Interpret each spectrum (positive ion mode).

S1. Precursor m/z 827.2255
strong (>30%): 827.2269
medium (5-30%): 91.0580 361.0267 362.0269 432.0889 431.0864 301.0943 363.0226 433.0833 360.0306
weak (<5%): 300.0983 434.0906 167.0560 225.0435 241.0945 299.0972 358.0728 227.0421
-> By mass alone: 167.0560 C6H7N4O2+. No formula scored well. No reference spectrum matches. RT 12.3 min.

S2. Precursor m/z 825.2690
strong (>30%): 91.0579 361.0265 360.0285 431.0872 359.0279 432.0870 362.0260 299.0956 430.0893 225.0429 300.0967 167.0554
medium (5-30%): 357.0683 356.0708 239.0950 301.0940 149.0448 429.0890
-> By mass alone: 149.0448 C5H9O5+. No formula scored well. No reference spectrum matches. RT 12.3 min.

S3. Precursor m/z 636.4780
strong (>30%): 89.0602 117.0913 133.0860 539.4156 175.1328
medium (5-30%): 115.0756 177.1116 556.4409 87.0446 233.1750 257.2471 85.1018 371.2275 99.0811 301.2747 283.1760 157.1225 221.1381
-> By mass alone: 157.1225 C9H17O2+, 133.0860 C6H13O3+, 117.0913 C6H13O2+, 115.0756 C6H11O2+, 89.0602 C4H9O2+, 87.0446 C4H7O2+, 85.1018 C6H13+. No formula scored well. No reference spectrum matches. RT 11.5 min.

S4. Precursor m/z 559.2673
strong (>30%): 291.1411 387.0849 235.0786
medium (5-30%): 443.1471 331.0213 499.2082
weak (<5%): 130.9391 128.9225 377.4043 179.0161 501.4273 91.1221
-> Formula candidates: C32H40NaO7+ 0.13. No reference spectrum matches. RT 11.7 min.

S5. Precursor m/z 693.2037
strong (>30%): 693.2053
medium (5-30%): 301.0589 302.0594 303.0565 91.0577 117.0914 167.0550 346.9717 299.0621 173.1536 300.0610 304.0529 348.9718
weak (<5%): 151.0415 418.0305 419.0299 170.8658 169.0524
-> By mass alone: 173.1536 C10H21O2+, 117.0914 C6H13O2+. No formula scored well. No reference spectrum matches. RT 12.1 min.

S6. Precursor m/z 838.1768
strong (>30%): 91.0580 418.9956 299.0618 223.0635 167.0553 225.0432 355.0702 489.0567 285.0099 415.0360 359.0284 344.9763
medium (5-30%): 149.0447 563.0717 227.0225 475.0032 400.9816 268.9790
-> Reads as siloxane background ion. Confidence 0.95. RT 11.6 min.

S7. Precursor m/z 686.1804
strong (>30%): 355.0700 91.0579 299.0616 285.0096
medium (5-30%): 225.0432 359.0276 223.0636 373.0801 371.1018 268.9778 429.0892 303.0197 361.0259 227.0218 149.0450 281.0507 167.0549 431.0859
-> Reads as siloxane background ion. Confidence 0.95. RT 12.5 min.

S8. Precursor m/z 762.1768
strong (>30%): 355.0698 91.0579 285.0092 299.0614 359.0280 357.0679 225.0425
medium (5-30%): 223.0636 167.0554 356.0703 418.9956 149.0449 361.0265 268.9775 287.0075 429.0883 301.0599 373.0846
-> Reads as siloxane background ion. Confidence 0.95. RT 12.1 min.

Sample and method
Source given for the study: environmental samples
Instrument: Q Exactive
Study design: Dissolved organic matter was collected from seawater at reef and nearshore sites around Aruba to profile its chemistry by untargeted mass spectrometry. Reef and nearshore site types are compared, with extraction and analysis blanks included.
This injection: material: seawater dissolved organic matter; extract: solid phase extraction (PPL), methanol elution; setting: nearshore; depth (m): 12; method: C18 reverse phase, Q Exactive
Title: DOM samples from Aruba 2019
Tags: dissolved organic matter
MassIVE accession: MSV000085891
